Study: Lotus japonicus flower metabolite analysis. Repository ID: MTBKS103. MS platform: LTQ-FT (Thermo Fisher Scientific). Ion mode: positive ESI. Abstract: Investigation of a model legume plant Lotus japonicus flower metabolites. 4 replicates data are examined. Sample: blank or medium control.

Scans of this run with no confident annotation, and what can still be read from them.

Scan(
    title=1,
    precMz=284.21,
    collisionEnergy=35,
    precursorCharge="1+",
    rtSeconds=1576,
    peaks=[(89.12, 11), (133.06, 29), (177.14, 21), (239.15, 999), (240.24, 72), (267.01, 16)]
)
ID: Best ion formula, uncertain: C12H30NO6+. This spectrum alone may not be enough to confirm it.

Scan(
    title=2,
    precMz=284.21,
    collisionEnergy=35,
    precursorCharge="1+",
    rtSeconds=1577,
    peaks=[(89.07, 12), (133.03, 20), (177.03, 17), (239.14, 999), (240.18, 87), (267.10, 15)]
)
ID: Best ion formula, uncertain: C12H30NO6+. This spectrum alone may not be enough to confirm it.

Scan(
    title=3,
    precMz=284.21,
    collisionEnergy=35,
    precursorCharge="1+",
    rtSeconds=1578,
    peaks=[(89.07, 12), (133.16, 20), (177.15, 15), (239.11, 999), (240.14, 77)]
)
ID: Best ion formula, uncertain: C12H30NO6+. This spectrum alone may not be enough to confirm it.

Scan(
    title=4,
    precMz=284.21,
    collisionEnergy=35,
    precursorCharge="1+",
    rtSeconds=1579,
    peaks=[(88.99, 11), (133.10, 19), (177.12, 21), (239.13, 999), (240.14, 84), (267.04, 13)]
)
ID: Best ion formula, uncertain: C12H30NO6+. This spectrum alone may not be enough to confirm it.

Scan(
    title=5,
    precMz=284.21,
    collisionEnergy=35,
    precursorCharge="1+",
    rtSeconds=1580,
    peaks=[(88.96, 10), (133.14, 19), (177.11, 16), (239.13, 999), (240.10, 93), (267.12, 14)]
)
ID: Best ion formula, uncertain: C12H30NO6+. This spectrum alone may not be enough to confirm it.

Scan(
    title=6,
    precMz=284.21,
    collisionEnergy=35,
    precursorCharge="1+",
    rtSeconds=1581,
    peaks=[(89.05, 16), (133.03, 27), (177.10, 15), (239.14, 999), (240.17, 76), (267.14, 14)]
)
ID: Best ion formula, uncertain: C12H30NO6+. This spectrum alone may not be enough to confirm it.

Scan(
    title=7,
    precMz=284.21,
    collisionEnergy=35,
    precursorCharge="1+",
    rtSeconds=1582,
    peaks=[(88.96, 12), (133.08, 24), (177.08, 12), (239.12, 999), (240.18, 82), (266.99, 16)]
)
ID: Best ion formula, uncertain: C12H30NO6+. This spectrum alone may not be enough to confirm it.

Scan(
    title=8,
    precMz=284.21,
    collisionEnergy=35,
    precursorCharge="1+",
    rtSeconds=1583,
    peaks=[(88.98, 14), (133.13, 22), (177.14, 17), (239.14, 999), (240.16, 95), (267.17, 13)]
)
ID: Best ion formula, uncertain: C12H30NO6+. This spectrum alone may not be enough to confirm it.
